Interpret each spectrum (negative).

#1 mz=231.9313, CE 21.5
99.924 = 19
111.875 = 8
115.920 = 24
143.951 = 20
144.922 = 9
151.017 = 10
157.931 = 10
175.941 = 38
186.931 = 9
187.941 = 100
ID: Reads as inorganic or metal-containing ion. Estimated probability 0.80. RT = 1235 s

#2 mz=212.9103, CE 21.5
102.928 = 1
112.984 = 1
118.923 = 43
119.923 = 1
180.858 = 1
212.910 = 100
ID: Reads as inorganic or metal-containing ion. Estimated probability 0.80. RT = 1237 s

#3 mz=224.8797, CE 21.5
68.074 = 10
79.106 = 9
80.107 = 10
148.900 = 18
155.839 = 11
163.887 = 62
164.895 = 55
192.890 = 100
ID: Reads as inorganic or metal-containing ion. Estimated probability 0.80. RT = 1236 s

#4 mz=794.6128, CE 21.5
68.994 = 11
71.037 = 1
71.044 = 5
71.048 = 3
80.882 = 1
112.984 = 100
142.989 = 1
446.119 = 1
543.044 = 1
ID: Ion formula probably C44H85NNaO9-. Another ion of the same compound would help confirm this. RT = 1231 s

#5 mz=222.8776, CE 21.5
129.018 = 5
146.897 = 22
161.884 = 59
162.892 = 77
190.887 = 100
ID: Reads as inorganic or metal-containing ion. Estimated probability 0.80. RT = 1231 s

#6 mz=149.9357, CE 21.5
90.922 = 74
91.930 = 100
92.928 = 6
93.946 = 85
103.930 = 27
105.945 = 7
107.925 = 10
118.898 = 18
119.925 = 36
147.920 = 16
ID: Reads as inorganic or metal-containing ion. Estimated probability 0.80. RT = 1231 s

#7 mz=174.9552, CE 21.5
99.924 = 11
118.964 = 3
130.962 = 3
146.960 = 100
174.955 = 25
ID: Reads as inorganic or metal-containing ion. Estimated probability 0.80. RT = 1233 s

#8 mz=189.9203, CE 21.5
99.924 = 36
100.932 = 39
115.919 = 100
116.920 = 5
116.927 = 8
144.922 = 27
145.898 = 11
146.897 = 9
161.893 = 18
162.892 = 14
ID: Reads as inorganic or metal-containing ion. Estimated probability 0.80. RT = 1231 s

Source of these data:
Species: Solanum lycopersicum
Mass spectrometer: Thermo Q Exactive Plus Orbitrap
Material: roots
Extract: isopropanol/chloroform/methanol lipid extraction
Method: C30 reversed phase, negative mode
Treatment: control (no waterlogging)
Strain: Moneymaker
Sample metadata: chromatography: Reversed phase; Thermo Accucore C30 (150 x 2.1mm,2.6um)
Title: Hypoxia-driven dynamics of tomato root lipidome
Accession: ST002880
